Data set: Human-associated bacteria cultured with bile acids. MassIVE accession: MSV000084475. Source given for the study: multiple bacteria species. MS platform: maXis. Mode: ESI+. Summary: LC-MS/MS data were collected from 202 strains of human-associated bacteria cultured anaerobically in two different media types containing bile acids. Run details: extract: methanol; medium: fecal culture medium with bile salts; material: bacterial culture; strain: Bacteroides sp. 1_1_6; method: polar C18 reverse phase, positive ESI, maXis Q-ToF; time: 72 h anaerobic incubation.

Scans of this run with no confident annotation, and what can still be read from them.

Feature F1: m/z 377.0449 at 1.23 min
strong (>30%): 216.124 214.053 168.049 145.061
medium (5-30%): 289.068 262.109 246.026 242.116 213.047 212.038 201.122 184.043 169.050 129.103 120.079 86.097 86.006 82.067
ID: Small ions: 145.061 C5H9N2O3+, 86.097 C5H12N+. Commonly read as 86.097 (leucine or isoleucine immonium), though other structures fit.

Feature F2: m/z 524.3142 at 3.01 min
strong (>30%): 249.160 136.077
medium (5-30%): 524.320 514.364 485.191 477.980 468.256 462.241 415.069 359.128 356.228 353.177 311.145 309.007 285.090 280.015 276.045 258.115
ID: Small ions: 136.077 C8H10NO+. Commonly read as 136.077 (tyrosine immonium), though other structures fit.

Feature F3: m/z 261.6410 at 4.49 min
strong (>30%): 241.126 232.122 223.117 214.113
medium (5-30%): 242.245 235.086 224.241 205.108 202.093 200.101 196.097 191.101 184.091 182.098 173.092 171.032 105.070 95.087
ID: Unknown.

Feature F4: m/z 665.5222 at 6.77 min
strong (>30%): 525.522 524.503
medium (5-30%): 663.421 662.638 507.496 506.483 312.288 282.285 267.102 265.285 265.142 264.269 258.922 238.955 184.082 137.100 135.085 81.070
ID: Ion formula probably C35H74N2O7P+. Confidence 0.53.
Assigned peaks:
- m/z 525.522 C34H69O3+
- m/z 524.503 C33H66NO3+
- m/z 312.288 C19H38NO2+
- m/z 265.142 C15H21O4+
- m/z 264.269 C18H34N+
- m/z 81.070 C6H9+

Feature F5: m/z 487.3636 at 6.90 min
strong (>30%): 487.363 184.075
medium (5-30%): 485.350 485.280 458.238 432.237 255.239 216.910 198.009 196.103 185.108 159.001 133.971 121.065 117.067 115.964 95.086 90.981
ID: Small ions: 121.065 C8H9O+, 95.086 C7H11+.
